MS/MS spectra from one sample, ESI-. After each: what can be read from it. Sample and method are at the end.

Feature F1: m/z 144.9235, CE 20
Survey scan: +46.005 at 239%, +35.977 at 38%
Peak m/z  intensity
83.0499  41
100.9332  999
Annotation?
Reads as inorganic or metal-containing ion. Confidence 0.80. Eluted at 2.6 min.

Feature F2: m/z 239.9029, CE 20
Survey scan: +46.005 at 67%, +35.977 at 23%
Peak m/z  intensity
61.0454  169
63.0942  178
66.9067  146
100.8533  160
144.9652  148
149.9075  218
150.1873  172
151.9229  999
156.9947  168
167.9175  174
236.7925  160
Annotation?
Reads as inorganic or metal-containing ion. Confidence 0.65. Eluted at 2.6 min.

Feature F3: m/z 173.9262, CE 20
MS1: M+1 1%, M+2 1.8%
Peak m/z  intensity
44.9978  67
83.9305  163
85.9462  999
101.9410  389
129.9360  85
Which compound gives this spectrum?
Reads as inorganic or metal-containing ion. Confidence 0.80. Eluted at 2.6 min.

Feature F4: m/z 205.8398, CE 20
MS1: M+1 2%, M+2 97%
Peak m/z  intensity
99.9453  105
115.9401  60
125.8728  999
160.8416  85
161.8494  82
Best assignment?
Reads as inorganic or metal-containing ion. Confidence 0.80. Eluted at 2.7 min.

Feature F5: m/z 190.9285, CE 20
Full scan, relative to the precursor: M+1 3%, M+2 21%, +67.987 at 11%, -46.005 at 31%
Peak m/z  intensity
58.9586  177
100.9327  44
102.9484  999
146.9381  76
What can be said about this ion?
Reads as inorganic or metal-containing ion. Confidence 0.80. Eluted at 3.0 min.

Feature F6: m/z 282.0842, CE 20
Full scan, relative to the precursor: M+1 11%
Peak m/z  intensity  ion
147.9646  283
150.0418  999  C5H4N5O-
191.9545  104
282.0843  88  C10H12N5O5- (precursor)
Identity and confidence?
Likely formula C10H13N5O5 ([M-H]-, ion C10H12N5O5-). Confidence 0.88. Eluted at 3.0 min.
Possible structures for C10H13N5O5 [M-H]- (probability): Guanosine, Nc1nc2c(ncn2C2OC(CO)C(O)C2O)c(=O)[nH]1 (0.30) | Crotonoside, Nc1nc(O)nc2c1ncn2C1OC(CO)C(O)C1O (0.09) | 9-pentofuranosyl-9H-purin-6-amine 1-oxide, N=c1c2ncn(C3OC(CO)C(O)C3O)c2ncn1O (0.04) | none of these (0.57)

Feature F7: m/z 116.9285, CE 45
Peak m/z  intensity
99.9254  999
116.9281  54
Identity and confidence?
Reads as inorganic or metal-containing ion. A better scan would help confirm this. Confidence 0.78. Eluted at 3.0 min.

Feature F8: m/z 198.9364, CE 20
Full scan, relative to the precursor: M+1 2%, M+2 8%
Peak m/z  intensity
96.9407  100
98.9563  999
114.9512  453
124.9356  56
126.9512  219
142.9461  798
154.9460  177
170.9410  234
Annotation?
Reads as inorganic or metal-containing ion. Confidence 0.80. Eluted at 3.2 min.

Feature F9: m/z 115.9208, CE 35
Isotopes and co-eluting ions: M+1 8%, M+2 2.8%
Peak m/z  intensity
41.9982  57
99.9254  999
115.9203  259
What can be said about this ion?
Reads as inorganic or metal-containing ion. Confidence 0.65. Eluted at 3.3 min.

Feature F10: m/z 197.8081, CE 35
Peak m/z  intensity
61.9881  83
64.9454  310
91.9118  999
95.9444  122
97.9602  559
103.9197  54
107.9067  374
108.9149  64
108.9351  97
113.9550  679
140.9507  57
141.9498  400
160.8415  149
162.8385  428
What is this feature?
Reads as inorganic or metal-containing ion. Confidence 0.80. The spectrum may be mixed. Eluted at 3.4 min.

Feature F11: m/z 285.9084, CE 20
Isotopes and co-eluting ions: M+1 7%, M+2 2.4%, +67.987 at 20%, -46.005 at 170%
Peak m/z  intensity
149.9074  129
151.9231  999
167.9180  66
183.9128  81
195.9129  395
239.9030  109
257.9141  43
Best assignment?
Reads as inorganic or metal-containing ion. Confidence 0.80. Eluted at 3.4 min.

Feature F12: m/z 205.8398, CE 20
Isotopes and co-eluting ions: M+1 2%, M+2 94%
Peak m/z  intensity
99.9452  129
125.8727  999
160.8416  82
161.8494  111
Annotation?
Reads as inorganic or metal-containing ion. Confidence 0.80. Eluted at 3.4 min.

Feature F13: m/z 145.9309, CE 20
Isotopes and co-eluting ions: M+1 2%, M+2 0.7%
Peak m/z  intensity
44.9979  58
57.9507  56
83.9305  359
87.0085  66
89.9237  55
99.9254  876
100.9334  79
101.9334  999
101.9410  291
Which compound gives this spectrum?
Reads as inorganic or metal-containing ion. Confidence 0.80. Eluted at 3.5 min.

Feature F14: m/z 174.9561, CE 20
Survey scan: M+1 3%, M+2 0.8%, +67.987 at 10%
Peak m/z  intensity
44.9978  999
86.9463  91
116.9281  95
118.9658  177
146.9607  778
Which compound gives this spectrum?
Reads as inorganic or metal-containing ion. Confidence 0.80. Eluted at 3.6 min.

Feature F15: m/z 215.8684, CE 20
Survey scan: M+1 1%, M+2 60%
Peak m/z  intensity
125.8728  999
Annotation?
Reads as inorganic or metal-containing ion. Confidence 0.80. Eluted at 3.7 min.

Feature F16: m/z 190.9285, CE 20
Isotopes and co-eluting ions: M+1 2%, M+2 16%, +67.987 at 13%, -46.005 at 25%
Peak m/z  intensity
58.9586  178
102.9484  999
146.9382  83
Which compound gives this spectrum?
Reads as inorganic or metal-containing ion. Confidence 0.80. Eluted at 3.8 min.

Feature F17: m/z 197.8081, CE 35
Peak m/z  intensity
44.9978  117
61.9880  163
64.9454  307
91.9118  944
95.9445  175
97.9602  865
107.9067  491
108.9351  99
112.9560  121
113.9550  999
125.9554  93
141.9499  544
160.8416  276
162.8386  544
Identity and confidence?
Reads as inorganic or metal-containing ion. Confidence 0.80. The spectrum may be mixed. Eluted at 3.8 min.

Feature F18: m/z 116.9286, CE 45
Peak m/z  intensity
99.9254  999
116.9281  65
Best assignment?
Reads as inorganic or metal-containing ion. A better scan would help confirm this. Confidence 0.78. Eluted at 3.8 min.

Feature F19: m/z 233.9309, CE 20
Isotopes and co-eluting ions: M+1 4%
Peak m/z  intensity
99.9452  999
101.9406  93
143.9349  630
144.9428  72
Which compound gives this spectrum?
Reads as inorganic or metal-containing ion. Confidence 0.80. Eluted at 3.9 min.

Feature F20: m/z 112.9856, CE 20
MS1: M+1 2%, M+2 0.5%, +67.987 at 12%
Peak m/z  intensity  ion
44.9978  764
68.9954  999  CF3- (loss of CO2)
Which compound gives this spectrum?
Likely Trifluoroacetic acid, O=C(O)C(F)(F)F (C2HF3O2, [M-H]-). Class: Carboxylic acids and derivatives. Confidence 0.81. Eluted at 3.9 min.
Possible structures for C2HF3O2 [M-H]- (probability): Trifluoroacetic acid, O=C(O)C(F)(F)F (0.81) | none of these (0.19)

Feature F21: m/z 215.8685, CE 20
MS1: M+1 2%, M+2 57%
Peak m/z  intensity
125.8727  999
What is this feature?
Reads as inorganic or metal-containing ion. Confidence 0.80. Eluted at 4.1 min.

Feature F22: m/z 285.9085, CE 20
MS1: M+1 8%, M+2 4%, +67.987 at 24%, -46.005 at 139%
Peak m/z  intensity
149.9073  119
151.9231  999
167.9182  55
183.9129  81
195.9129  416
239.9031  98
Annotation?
Reads as inorganic or metal-containing ion. Confidence 0.80. Eluted at 4.2 min.

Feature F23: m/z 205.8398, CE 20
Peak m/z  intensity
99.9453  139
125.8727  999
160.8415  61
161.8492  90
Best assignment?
Reads as inorganic or metal-containing ion. Confidence 0.80. Eluted at 4.2 min.

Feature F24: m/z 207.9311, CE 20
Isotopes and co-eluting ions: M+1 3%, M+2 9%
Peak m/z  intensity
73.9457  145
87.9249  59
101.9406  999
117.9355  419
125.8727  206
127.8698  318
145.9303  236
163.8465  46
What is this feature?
Reads as inorganic or metal-containing ion. Confidence 0.80. Eluted at 4.3 min.

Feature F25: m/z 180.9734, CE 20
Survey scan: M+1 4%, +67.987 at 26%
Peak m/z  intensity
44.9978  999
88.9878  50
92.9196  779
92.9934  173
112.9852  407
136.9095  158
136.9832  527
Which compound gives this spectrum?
Reads as inorganic or metal-containing ion. Confidence 0.80. Eluted at 4.3 min.

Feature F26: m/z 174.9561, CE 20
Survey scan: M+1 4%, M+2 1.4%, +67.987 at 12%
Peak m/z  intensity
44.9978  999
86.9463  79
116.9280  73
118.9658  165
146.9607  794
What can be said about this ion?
Reads as inorganic or metal-containing ion. Confidence 0.80. Eluted at 4.4 min.

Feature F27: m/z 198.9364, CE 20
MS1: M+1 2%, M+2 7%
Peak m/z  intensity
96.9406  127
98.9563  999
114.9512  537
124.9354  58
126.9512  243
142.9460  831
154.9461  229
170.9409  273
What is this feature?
Reads as inorganic or metal-containing ion. Confidence 0.80. Eluted at 4.5 min.

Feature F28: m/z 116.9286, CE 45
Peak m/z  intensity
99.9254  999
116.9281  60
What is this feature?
Reads as inorganic or metal-containing ion. A better scan would help confirm this. Confidence 0.78. Eluted at 4.5 min.

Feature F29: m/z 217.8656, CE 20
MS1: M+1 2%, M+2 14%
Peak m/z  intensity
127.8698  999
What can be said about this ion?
Reads as inorganic or metal-containing ion. Confidence 0.65. Eluted at 4.6 min.

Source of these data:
Species: Homo sapiens
Acquired on: Thermo Orbitrap Fusion Lumos Tribrid
Preparation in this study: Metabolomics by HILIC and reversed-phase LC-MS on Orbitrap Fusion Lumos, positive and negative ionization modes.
Run details: material: CAR-T cells; treatment: untreated control; method: reversed-phase negative mode; health: leukemia, short-term responder to CD19 CAR T therapy; outcome: Short term responders
Data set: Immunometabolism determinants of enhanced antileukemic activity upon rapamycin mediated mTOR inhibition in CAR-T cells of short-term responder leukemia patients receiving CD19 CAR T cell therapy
